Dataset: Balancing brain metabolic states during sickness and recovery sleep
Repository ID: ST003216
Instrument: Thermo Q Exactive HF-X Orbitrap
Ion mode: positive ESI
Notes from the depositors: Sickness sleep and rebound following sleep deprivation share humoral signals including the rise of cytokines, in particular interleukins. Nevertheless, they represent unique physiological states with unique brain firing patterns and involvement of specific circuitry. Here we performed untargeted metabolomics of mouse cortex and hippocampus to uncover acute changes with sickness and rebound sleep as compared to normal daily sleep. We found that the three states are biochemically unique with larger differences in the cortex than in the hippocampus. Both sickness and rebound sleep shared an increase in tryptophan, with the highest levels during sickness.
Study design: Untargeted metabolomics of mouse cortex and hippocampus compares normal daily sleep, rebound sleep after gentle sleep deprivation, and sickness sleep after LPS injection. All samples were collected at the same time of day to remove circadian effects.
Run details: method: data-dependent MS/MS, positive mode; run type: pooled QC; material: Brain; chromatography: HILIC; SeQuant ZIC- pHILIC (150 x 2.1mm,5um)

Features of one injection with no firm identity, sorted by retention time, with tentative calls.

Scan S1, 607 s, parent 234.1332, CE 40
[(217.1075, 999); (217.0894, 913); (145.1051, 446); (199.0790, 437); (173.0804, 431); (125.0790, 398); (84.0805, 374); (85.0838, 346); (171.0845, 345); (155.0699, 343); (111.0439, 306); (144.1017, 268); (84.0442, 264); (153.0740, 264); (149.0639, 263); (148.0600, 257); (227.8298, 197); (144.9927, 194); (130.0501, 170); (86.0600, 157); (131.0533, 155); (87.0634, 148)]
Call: Ion formula probably C10H20NO5+. The spectrum may be mixed.

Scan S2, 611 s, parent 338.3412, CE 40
[(104.1068, 999) <C5H14NO+>; (338.3409, 546) <precursor>; (229.1223, 225); (177.9608, 194); (124.9999, 191); (184.0731, 174); (86.0963, 173) <C5H12N+>; (83.0856, 172) <C6H11+>; (257.9281, 171); (239.9175, 162); (69.0699, 161) <C5H9+>; (98.9844, 140); (97.1012, 131) <C7H13+>; (320.0657, 122); (109.0510, 113); (303.3043, 102) <C22H39+ loss of H2O + NH3>; (304.2825, 97); (55.0545, 94) <C4H7+>; (57.0700, 79) <C4H9+>; (81.0701, 79) <C6H9+>; (258.9270, 76); (60.0810, 76) <C3H10N+>]
Call: Ion formula probably C22H44NO+. Confidence 0.86. The spectrum may be mixed.

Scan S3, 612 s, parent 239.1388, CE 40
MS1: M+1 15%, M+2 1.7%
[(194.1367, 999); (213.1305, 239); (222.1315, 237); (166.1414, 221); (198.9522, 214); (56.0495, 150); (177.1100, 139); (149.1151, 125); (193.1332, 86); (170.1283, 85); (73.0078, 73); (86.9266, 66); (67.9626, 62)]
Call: Low-mass fragments fit 170.1283 C8H16N3O+, 56.0495 C3H6N+. Formula: undetermined. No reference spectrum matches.

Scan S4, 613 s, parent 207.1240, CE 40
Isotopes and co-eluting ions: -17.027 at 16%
[(165.1134, 999) <C8H13N4+ loss of C2H2O>; (109.0283, 436); (148.0872, 371) <C8H10N3+ loss of C2H5NO>; (124.0869, 327) <C6H10N3+ loss of C4H5NO>; (83.0601, 322) <C4H7N2+>; (207.1234, 321) <precursor>; (166.0976, 191) <C8H12N3O+ loss of C2H3N>; (81.0334, 110) <C5H5O+>; (115.9636, 82); (133.1000, 41); (188.9705, 40); (71.9749, 37); (53.0388, 32)]
Call: C10H15N4O+; most likely C10H14N4O as [M+H]+. No structure assigned. Confidence 0.78.

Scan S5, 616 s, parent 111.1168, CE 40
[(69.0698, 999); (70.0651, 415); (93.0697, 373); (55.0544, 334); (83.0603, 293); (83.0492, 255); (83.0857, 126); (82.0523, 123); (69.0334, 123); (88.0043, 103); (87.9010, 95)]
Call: Precursor loses C3H6 to 69.0698, C4H8 to 55.0544. Low-mass fragments fit 83.0857 C6H11+, 69.0698 C5H9+, 55.0544 C4H7+. Formula: undetermined. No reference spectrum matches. The spectrum may be mixed.

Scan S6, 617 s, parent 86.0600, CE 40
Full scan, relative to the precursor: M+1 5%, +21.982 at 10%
[(86.0599, 999) <precursor>; (69.0334, 89) <C4H5O+ loss of NH3>; (68.0490, 9) <C4H6N+ loss of H2O>; (58.0651, 8) <C3H8N+ loss of CO>]
Call: Tentatively 2-Pyrrolidinone, OC1=NCCC1 or a related isomer (C4H7NO, [M+H]+). Confidence 0.67.
Chance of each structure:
- 2-Pyrrolidinone, OC1=NCCC1 as [M+H]+: 0.33
- gamma-Aminobutyric acid, NCCCC(=O)O as [M+H-H2O]+: 0.05
- none of these: 0.62

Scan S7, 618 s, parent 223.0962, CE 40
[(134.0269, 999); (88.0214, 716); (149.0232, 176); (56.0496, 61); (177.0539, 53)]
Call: Composition C12H15O4+; not identified further. This scan alone may not settle the call. Much of the strong signal is not assigned to this ion. The spectrum may be mixed.

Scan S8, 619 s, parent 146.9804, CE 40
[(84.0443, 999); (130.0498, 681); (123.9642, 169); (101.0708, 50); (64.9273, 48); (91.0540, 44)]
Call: Formula: undetermined. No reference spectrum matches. The spectrum may be mixed.

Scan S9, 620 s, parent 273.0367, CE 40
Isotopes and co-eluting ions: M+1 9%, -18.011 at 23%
[(219.0054, 999) <C7H8O6P+ loss of 3 H2O>; (139.0389, 691) <C7H7O3+>; (98.9840, 672) <H4O4P+>; (93.0336, 664) <C6H5O+>; (121.0285, 615) <C7H5O2+>; (97.0285, 592) <C5H5O2+>; (191.0108, 315) <C6H8O5P+ loss of CH6O4>; (111.0443, 304) <C6H7O2+>; (140.9949, 298) <C2H6O5P+>; (83.0491, 218) <C5H7O+>; (175.0593, 172) <C7H11O5+ loss of H3PO4>; (85.0289, 148) <C4H5O2+>; (144.0664, 141); (117.8790, 137); (145.8238, 134); (125.8745, 130); (54.9513, 126)]
Call: C7H14O9P+; most likely C7H13O9P as [M+H]+. No structure assigned. Confidence 0.90.
Chance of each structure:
- C=C(C(=O)O)C(O)C(O)C(O)COP(=O)(O)O as [M+H]+ (in silico): 0.07
- Sedoheptulose 7-phosphate, O=C(CO)C(O)C(O)C(O)C(O)COP(=O)(O)O as [M+H-H2O]+: 0.03
- none of these: 0.90

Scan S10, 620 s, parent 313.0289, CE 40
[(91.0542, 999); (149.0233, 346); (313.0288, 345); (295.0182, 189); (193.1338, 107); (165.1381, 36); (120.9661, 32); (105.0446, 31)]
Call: Low-mass fragments fit 91.0542 C7H7+. Commonly read as 91.0542 (benzyl or tropylium), though other structures fit. Formula: undetermined. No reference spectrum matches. The spectrum may be mixed.

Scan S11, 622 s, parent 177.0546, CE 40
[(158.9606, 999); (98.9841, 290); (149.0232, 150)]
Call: Reads as calcium adduct ion (CaC4H13N2O3+). Confidence 0.64. The spectrum may be mixed.

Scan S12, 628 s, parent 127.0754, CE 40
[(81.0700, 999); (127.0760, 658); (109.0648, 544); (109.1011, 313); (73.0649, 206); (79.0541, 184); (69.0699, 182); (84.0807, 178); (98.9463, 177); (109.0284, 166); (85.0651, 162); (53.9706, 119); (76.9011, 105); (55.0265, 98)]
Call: Precursor loses H2O to 109.0648, CH2O2 to 81.0700. Low-mass fragments fit 109.0648 C7H9O+, 85.0651 C5H9O+, 81.0700 C6H9+, 79.0541 C6H7+, 73.0649 C4H9O+, 69.0699 C5H9+. Formula: undetermined. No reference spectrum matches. The spectrum may be mixed.

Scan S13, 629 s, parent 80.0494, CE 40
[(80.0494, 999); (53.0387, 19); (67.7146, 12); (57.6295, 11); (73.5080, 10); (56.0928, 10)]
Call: Composition C5H6N+; not identified further. This scan alone may not settle the call.

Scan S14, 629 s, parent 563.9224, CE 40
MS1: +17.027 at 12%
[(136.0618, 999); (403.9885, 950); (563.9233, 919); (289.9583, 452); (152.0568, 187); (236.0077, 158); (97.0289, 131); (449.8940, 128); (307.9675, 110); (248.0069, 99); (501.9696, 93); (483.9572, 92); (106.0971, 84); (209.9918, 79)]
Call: Low-mass fragments fit 136.0618 C5H6N5+, 106.0971 C3H12N3O+, 97.0289 C5H5O2+. Commonly read as 136.0618 (protonated adenine), though other structures fit. Formula: undetermined. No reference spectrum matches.

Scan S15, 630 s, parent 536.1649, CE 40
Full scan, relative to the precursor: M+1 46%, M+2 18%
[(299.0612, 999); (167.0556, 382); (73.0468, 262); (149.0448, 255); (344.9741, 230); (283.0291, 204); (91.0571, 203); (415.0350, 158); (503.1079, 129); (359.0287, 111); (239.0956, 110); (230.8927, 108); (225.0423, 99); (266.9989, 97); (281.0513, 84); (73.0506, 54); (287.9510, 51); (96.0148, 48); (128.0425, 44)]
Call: Reads as siloxane background ion. Confidence 0.95.

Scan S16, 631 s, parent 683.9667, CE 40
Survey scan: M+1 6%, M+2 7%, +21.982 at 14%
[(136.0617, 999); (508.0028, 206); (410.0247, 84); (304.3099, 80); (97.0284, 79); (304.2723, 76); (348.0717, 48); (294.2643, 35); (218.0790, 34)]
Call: Low-mass fragments fit 136.0617 C5H6N5+, 97.0284 C5H5O2+. Commonly read as 136.0617 (protonated adenine), though other structures fit. Formula: undetermined. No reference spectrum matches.

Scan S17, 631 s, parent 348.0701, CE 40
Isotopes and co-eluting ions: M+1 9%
[(136.0618, 999) <C5H6N5+>; (348.0705, 136) <precursor>; (97.0282, 69) <C5H5O2+>; (230.1438, 39)]
Call: Tentatively adenosine 5'-monophosphate, Nc1ncnc2c1ncn2C1OC(COP(=O)(O)O)C(O)C1O (C10H14N5O7P, [M+H]+). Confidence 0.61.
Chance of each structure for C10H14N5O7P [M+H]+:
- adenosine 5'-monophosphate, Nc1ncnc2c1ncn2C1OC(COP(=O)(O)O)C(O)C1O: 0.61
- 2'-Adenylic acid, Nc1ncnc2c1ncn2C1OC(CO)C(O)C1OP(=O)(O)O: 0.10
- Alpha-adenosine monophosphate, Nc1ncnc2ncn(C3OC(COP(=O)(O)O)C(O)C3O)c12: 0.03
- none of these: 0.26

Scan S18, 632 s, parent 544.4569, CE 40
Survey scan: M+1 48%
[(355.2826, 999) <C21H39O4+>; (383.3160, 448) <C23H43O4+>; (57.0700, 313) <C4H9+>; (85.1008, 290) <C6H13+>; (278.9087, 244); (180.9313, 226); (297.2169, 205); (223.7537, 201); (176.8582, 193); (53.9580, 187); (60.9884, 174)]
Call: Ion formula probably C31H62NO6+.

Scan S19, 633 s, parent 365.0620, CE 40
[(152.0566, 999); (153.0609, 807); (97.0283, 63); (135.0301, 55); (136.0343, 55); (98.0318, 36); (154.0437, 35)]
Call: Candidate ion formulas, none certain: C16H17N2O4S2+, score 0.69. The first would be C16H16N2O4S2 as [M+H]+. If C16H17N2O4S2+: main product ions: 135.0301 C5H11S2+, 97.0283 C5H5O2+. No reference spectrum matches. The spectrum may be mixed.

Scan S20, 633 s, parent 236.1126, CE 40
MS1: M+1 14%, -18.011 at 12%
[(159.0651, 999) <C7H11O4+ loss of C2H7NO2>; (172.0602, 365) <C7H10NO4+ loss of C2H8O2>; (218.0663, 305); (182.0450, 206); (200.0559, 170); (154.0493, 147) <C7H8NO3+ loss of C2H10O3>; (190.0721, 137); (223.8814, 133); (159.0908, 129)]
Call: Ion formula probably C9H18NO6+. Confidence 0.85.

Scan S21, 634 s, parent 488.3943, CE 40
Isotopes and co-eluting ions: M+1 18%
[(327.2524, 999) <C19H35O4+>; (57.0700, 466) <C4H9+>; (152.0562, 269); (159.0441, 138) <C10H7O2+>; (90.9239, 138); (196.7679, 128)]
Call: C27H54NO6+; most likely C27H50O6 as [M+NH4]+. No structure assigned. Class: Glycerolipids. Confidence 0.82.

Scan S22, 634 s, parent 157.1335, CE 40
[(113.1072, 999) <C6H13N2+ loss of C2H4O>; (115.9639, 648); (74.9375, 375); (96.0806, 221) <C6H10N+ loss of C2H7NO>; (133.9745, 217); (70.0651, 213) <C4H8N+ loss of C4H9NO>; (111.0742, 109); (69.0699, 104) <C5H9+ loss of C3H8N2O>; (157.1338, 103) <precursor>; (92.9480, 80); (58.0653, 68) <C3H8N+ loss of C5H9NO>; (111.1166, 61); (139.1114, 60); (114.0914, 42) <C6H12NO+ loss of C2H5N>; (72.0807, 41) <C4H10N+ loss of C4H7NO>; (133.9642, 39); (116.9720, 39); (88.0756, 38); (55.0543, 36); (81.0696, 35); (97.1012, 35); (140.1440, 31)]
Call: C8H17N2O+; most likely C8H16N2O as [M+H]+. No structure assigned. Confidence 0.75. The spectrum may be mixed.
